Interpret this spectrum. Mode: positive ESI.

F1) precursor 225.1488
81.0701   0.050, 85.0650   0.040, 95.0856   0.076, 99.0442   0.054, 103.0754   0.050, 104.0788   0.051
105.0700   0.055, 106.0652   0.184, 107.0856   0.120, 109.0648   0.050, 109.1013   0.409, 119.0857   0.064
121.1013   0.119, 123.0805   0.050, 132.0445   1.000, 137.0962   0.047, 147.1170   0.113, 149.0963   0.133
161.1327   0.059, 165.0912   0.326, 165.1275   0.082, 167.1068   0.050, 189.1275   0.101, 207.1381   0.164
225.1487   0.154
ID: Likely formula C13H20O3 ([M+H]+, ion C13H21O3+). Retention time: 434 s.
Assigned peaks: 225.1487: C13H21O3+ precursor | 207.1381: C13H19O2+ | 189.1275: C13H17O+ | 167.1068: C10H15O2+ | 165.1275: C11H17O+ | 165.0912: C10H13O2+ | 161.1327: C12H17+ | 149.0963: C10H13O+ | 147.1170: C11H15+ | 137.0962: C9H13O+ | 123.0805: C8H11O+ | 121.1013: C9H13+ | 119.0857: C9H11+ | 109.1013: C8H13+ | 109.0648: C7H9O+ | 107.0856: C8H11+ | 105.0700: C8H9+ | 103.0754: C5H11O2+ | 99.0442: C5H7O2+ | 95.0856: C7H11+ | 85.0650: C5H9O+ | 81.0701: C6H9+

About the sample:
Source given for the study: environmental samples
MS platform: Q Exactive
Study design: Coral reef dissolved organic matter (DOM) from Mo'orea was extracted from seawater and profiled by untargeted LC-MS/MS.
Setting: coral reef, Mo'orea
Method: Q Exactive LC-MS/MS, PPL extract
Material: seawater DOM (PPL extract)
Data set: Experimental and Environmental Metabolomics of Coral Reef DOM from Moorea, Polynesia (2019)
